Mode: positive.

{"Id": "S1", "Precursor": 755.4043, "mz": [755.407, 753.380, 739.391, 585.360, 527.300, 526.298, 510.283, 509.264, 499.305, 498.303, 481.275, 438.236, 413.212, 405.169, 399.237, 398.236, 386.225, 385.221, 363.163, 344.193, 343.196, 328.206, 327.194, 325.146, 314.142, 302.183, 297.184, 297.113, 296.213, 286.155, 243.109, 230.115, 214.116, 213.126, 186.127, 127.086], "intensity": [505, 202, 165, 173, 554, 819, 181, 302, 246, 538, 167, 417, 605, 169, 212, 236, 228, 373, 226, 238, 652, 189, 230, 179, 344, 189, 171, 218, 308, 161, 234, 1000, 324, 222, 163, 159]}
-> No confident match or formula. Eluted at 185 s.

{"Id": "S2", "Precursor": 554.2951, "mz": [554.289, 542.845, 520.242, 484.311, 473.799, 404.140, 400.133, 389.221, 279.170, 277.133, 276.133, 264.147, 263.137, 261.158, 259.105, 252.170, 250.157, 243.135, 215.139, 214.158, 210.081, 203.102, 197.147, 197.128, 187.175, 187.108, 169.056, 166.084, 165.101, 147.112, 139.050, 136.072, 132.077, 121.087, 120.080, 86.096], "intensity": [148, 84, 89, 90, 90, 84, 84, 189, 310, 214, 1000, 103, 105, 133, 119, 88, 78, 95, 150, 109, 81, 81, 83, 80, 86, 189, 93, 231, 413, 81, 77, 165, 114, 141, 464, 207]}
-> Ion formula probably C29H40N5O6+. (p = 0.57). Eluted at 255 s.

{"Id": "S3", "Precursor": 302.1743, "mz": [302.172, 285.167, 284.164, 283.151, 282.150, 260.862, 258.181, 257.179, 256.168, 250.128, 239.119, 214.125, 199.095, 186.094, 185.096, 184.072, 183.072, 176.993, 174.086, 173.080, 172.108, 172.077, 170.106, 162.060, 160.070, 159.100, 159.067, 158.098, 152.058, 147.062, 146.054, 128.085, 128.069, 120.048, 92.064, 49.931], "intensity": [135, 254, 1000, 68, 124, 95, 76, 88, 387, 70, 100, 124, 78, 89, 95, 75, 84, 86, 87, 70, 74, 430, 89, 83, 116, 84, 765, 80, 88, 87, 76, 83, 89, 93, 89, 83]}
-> Neutral losses: H2O to 284.164. Ion C18H24NO3+, likely [M+H]+ of C18H23NO3; structure open. (p = 0.86). Eluted at 273 s.

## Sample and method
Species: Homo sapiens
MS platform: maXis
Method: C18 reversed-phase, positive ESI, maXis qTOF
Material: sputum
Project: Cross Sectional CF Sputum Samples
Keywords: cystic fibrosis, sputum
MassIVE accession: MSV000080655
